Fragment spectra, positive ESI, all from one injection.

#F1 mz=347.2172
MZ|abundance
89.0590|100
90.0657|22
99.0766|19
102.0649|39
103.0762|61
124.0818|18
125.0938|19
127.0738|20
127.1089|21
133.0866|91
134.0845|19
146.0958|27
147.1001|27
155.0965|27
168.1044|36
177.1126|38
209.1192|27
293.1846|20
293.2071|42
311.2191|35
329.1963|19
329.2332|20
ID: Neutral losses: 3 H2O to 293.1846. Fragments with one fitting formula: 89.0590 C4H9O2+. RT 3.3 min.

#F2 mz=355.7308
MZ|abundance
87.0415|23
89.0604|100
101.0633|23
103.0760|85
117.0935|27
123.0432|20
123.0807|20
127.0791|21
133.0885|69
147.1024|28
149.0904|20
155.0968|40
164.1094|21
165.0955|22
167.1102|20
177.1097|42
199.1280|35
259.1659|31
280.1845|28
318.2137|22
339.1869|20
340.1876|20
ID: Fragments with one fitting formula: 117.0935 C6H13O2+, 89.0604 C4H9O2+. RT 3.4 min.

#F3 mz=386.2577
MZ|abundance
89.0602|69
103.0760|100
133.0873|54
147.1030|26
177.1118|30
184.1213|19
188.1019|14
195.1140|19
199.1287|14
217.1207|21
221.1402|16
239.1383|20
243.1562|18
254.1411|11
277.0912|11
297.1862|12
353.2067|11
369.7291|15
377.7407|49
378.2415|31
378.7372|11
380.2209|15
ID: Tentative composition C20H36NO6+. (p = 0.54). RT 3.4 min.
Peak formulas, by exact mass: 89.0602 C4H9O2+; 103.0760 C5H11O2+; 133.0873 C6H13O3+; 147.1030 C7H15O3+; 177.1118 C8H17O4+; 221.1402 C10H21O5+; 254.1411 C13H20NO4+; 297.1862 C20H25O2+ loss of H11NO4

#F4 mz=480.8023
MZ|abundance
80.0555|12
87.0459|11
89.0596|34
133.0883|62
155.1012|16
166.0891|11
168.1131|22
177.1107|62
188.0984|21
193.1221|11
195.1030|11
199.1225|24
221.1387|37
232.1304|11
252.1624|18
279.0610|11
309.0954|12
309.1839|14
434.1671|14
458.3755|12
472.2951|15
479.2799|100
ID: Fragments with one fitting formula: 89.0596 C4H9O2+, 87.0459 C4H7O2+. RT 3.4 min.

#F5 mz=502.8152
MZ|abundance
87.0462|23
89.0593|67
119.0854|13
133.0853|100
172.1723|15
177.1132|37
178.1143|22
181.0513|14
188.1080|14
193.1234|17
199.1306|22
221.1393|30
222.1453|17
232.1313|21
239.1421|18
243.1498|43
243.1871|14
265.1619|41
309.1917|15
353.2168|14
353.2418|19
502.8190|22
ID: Fragments with one fitting formula: 89.0593 C4H9O2+, 87.0462 C4H7O2+. RT 3.5 min.

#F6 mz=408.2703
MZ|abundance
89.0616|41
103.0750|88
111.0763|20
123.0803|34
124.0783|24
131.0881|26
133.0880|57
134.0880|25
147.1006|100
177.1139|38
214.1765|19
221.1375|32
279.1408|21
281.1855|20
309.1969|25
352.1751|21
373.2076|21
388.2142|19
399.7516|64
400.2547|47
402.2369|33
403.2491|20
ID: Fragments with one fitting formula: 124.0783 C7H10NO+, 89.0616 C4H9O2+. RT 3.5 min.

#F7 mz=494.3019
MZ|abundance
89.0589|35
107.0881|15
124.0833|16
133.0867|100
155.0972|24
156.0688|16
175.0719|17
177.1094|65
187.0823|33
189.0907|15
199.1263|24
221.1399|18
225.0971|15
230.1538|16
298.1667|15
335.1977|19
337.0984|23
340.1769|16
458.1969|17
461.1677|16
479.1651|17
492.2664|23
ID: Fragments with one fitting formula: 107.0881 C8H11+, 89.0589 C4H9O2+. RT 3.5 min.

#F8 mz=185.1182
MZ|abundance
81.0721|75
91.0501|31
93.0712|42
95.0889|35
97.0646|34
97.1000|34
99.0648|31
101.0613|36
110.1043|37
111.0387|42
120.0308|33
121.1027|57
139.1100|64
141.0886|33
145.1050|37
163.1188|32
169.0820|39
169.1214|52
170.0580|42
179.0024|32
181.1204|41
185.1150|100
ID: Neutral losses: CH2O2 + H2O to 121.1027. Fragments with one fitting formula: 121.1027 C9H13+, 93.0712 C7H9+, 81.0721 C6H9+. RT 3.5 min.

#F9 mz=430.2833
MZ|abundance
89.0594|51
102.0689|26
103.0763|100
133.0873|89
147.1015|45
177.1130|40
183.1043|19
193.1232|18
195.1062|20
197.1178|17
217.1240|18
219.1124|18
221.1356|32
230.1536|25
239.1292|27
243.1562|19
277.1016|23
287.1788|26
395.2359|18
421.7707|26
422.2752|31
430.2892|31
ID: Fragments with one fitting formula: 89.0594 C4H9O2+. Ranked ion formulas (unconfirmed): C22H40NO7+, score 0.30. RT 3.5 min.

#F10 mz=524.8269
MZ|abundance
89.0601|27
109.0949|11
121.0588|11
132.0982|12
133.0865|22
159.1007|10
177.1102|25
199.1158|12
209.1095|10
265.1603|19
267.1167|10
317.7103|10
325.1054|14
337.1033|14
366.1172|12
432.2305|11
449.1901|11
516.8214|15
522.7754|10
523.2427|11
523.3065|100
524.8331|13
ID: Fragments with one fitting formula: 89.0601 C4H9O2+. RT 3.5 min.

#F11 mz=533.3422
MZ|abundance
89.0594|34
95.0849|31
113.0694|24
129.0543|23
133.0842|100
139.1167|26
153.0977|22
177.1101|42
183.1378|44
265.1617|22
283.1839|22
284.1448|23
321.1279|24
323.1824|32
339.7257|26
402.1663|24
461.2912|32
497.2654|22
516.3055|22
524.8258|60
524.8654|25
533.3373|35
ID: Fragments with one fitting formula: 89.0594 C4H9O2+. RT 3.5 min.

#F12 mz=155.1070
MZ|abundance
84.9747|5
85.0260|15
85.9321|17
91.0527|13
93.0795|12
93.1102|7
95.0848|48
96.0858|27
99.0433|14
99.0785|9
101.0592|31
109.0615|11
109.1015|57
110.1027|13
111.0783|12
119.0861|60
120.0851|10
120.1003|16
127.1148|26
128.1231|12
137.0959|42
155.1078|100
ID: C9H15O2+; most likely C9H14O2 as [M+H]+. No structure assigned. Likely class: Lactones. This scan alone may not settle the call. (p = 0.92). RT 3.5 min.
Peak formulas, by exact mass: 95.0848 C7H11+ loss of C2H4O2; 99.0433 C5H7O2+ loss of C4H8; 101.0592 C5H9O2+ loss of C4H6; 109.1015 C8H13+ loss of CH2O2; 119.0861 C9H11+ loss of 2 H2O; 137.0959 C9H13O+ loss of H2O; 155.1078 C9H15O2+ precursor
Structure candidates for C9H14O2 [M+H]+, most likely first: Octahydrocoumarin, trans-(-)-, O=C1CCC2CCCCC2O1 (0.30); 5-pent-1-enyloxolan-2-one, CCCC=CC1CCC(=O)O1 (0.16); 5-(3-methylbut-1-enyl)oxolan-2-one, CC(C)C=CC1CCC(=O)O1 (0.04); 5-(2,2-dimethylcyclopropyl)oxolan-2-one, CC1(C)CC1C1CCC(=O)O1 (0.03); not listed (0.47)

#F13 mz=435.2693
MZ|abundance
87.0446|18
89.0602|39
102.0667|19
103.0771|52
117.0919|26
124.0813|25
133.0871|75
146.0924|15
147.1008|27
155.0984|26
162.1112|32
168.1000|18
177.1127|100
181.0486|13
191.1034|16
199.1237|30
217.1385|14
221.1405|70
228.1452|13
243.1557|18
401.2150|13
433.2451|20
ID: Fragments with one fitting formula: 146.0924 C5H12N3O2+, 89.0602 C4H9O2+, 87.0446 C4H7O2+. RT 3.6 min.

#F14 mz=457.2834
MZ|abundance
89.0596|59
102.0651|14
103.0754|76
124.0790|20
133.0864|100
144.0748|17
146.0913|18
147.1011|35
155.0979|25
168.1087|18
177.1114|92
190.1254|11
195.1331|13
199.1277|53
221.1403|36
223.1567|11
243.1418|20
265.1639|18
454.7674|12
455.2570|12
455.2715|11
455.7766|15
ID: Tentative composition C24H41O8+. RT 3.6 min.

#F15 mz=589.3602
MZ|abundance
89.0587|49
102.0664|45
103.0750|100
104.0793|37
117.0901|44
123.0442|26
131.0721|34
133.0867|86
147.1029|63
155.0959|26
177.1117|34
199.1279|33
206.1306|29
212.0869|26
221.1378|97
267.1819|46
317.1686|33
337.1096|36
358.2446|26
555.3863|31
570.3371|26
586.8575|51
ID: Unknown. RT 3.9 min.

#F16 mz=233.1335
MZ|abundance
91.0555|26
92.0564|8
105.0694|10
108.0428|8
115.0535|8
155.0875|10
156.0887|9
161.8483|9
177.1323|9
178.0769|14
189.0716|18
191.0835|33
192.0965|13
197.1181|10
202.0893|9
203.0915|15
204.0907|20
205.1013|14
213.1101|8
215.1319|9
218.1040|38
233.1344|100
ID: Neutral losses: C2H4 to 205.1013, C6H6 to 155.0875. Fragments with one fitting formula: 155.0875 C12H11+, 91.0555 C7H7+. RT 4.0 min.

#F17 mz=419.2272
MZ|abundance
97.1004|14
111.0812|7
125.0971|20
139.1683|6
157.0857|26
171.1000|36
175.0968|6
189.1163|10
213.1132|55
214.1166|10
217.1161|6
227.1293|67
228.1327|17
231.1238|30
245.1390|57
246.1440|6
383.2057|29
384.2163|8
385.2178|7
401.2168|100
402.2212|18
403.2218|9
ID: Tentative composition C20H35O9+. RT 4.1 min.
Peak formulas, by exact mass: 97.1004 C7H13+; 111.0812 C7H11O+; 125.0971 C8H13O+; 157.0857 C8H13O3+; 175.0968 C8H15O4+; 213.1132 C11H17O4+; 227.1293 C12H19O4+; 231.1238 C11H19O5+; 245.1390 C12H21O5+; 383.2057 C20H31O7+ loss of 2 H2O; 401.2168 C20H33O8+ loss of H2O

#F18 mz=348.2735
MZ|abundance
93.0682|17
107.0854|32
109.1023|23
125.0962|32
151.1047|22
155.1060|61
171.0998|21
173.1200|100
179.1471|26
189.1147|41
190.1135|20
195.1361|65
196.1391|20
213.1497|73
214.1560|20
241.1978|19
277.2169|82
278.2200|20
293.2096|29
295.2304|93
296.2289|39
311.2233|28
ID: Tentative composition C18H38NO5+. This scan alone may not settle the call. RT 4.2 min.

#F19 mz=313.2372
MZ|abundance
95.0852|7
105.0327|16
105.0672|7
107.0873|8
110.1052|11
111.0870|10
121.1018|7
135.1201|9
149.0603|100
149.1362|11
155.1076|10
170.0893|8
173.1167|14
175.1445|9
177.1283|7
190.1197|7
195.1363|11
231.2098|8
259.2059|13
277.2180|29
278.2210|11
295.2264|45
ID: Tentative composition C18H33O4+. This spectrum alone may not be enough to confirm it. (p = 0.65). RT 4.2 min.
Peak formulas, by exact mass: 95.0852 C7H11+; 105.0327 C7H5O+; 107.0873 C8H11+; 121.1018 C9H13+; 149.0603 C9H9O2+; 155.1076 C9H15O2+; 259.2059 C18H27O+ loss of 3 H2O; 277.2180 C18H29O2+ loss of 2 H2O; 295.2264 C18H31O3+ loss of H2O
Structure candidates for C18H32O4 [M+H]+, most likely first: dimethyl (E)-hexadec-7-enedioate, COC(=O)CCCCCC=CCCCCCCCC(=O)OC (0.27); not listed (0.73)

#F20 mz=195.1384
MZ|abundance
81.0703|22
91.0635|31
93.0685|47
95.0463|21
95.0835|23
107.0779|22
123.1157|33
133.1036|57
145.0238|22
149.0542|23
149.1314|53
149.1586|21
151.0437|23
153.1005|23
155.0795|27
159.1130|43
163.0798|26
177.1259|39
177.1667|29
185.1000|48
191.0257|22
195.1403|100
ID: Tentative composition C12H19O2+. Much of the strong signal is not assigned to this ion. RT 4.2 min.

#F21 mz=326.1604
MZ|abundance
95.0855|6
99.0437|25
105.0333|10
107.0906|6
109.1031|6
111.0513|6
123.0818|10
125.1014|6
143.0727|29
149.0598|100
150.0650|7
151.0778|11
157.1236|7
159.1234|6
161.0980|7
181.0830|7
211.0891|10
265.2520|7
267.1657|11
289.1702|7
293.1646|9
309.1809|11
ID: Neutral losses: C8H13NO5 to 123.0818. Fragments with one fitting formula: 109.1031 C8H13+. RT 4.2 min.

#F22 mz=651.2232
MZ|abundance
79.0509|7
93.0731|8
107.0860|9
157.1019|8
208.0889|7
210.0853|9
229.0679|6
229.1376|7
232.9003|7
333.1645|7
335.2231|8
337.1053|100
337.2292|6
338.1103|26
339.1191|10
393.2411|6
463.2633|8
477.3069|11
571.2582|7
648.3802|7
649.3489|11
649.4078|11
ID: [2M+Na]+ of C18H18O5, probably Diethylene glycol dibenzoate, O=C(OCCOCCOC(=O)c1ccccc1)c1ccccc1. Likely class: Benzene and substituted derivatives. Another ion of the same compound would help confirm this. (p = 0.87). RT 4.3 min.
Peak formulas, by exact mass: 107.0860 C8H11+; 157.1019 C12H13+

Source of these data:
Species: Homo sapiens
MS platform: maXis
Preparation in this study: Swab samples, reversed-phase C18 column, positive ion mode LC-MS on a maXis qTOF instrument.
Material: swab, eye
Method: C18 column, positive mode, maXis
Title: Surferbiome Morocco
